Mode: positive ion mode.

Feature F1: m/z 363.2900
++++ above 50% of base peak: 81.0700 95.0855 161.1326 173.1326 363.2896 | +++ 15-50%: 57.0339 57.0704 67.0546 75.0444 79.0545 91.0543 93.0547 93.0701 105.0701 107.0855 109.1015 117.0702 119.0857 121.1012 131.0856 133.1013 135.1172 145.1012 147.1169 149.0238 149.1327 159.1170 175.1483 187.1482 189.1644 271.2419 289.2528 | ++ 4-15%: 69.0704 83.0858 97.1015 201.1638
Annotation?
Formula candidates: C23H39O3+ (score 0.89, explains 100%). If C23H39O3+: peaks explained: 289.2528 C20H33O+, 271.2419 C20H31+, 201.1638 C15H21+, 189.1644 C14H21+, 187.1482 C14H19+, 175.1483 C13H19+, 173.1326 C13H17+, 161.1326 C12H17+, 159.1170 C12H15+, 149.1327 C11H17+, 147.1169 C11H15+, 145.1012 C11H13+, 135.1172 C10H15+, 133.1013 C10H13+, 131.0856 C10H11+, 121.1012 C9H13+, 119.0857 C9H11+, 117.0702 C9H9+, 109.1015 C8H13+, 107.0855 C8H11+, 105.0701 C8H9+, 97.1015 C7H13+, 95.0855 C7H11+, 93.0701 C7H9+, 93.0547 C3H9O3+, 91.0543 C7H7+, 83.0858 C6H11+, 81.0700 C6H9+, 79.0545 C6H7+, 75.0444 C3H7O2+, 69.0704 C5H9+, 67.0546 C5H7+, 57.0704 C4H9+, 57.0339 C3H5O+. Retention time: 4.2 min.

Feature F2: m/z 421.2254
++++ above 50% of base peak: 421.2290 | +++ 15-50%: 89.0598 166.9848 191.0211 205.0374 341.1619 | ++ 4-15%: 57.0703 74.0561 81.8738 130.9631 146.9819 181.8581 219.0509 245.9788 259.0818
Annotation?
Fragments with one fitting formula: 89.0598 C4H9O2+, 57.0703 C4H9+. Possible markers: 89.0598 (polyethylene glycol unit). Retention time: 5.8 min.

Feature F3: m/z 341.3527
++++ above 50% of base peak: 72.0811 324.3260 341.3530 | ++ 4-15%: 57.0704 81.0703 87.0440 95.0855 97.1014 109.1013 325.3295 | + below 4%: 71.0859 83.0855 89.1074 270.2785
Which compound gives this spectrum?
C21H45N2O+; most likely C21H44N2O as [M+H]+. No structure assigned. (p = 0.94). Retention time: 4.4 min.
Peak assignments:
- 57.0704 C4H9+
- 72.0811 C4H10N+
- 81.0703 C6H9+
- 95.0855 C7H11+
- 97.1014 C7H13+
- 109.1013 C8H13+
- 324.3260 C21H42NO+ (loss of NH3)
- 341.3530 C21H45N2O+ precursor
Ranked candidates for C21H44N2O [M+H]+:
- N-(4-aminobutyl)heptadecanamide, CCCCCCCCCCCCCCCCC(=O)NCCCCN (in silico): 7%
- other: 93%

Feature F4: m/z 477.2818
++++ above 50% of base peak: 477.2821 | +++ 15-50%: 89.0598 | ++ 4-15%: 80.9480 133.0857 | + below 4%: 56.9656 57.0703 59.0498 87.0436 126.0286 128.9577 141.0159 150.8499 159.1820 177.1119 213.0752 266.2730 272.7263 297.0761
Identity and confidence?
[M+Na]+ of C25H42O7; a weak lead is CCCCCCCCCc1ccc(OCCOCCOCCOCCOCC(=O)O)cc1 or something close to it. Another ion of the same compound would help confirm this. (p = 0.51). Retention time: 4.8 min.
Peak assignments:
- 57.0703 C4H9+
- 59.0498 C3H7O+
- 87.0436 C4H7O2+
- 141.0159 C4H6NaO4+
- 213.0752 C10H13O5+
- 477.2821 C25H42NaO7+ precursor

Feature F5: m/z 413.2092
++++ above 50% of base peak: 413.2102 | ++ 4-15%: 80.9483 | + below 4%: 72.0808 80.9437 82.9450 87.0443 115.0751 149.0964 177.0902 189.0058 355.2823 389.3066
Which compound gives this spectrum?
Fragments with one fitting formula: 149.0964 C10H13O+, 87.0443 C4H7O2+, 72.0808 C4H10N+. Retention time: 5.1 min.

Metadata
Source given for the study: environmental samples
Acquired on: Q Exactive
Preparation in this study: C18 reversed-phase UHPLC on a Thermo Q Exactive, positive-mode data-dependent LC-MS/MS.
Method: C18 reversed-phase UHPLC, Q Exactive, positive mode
Data set: EMP 500 Metabolomics
Keywords: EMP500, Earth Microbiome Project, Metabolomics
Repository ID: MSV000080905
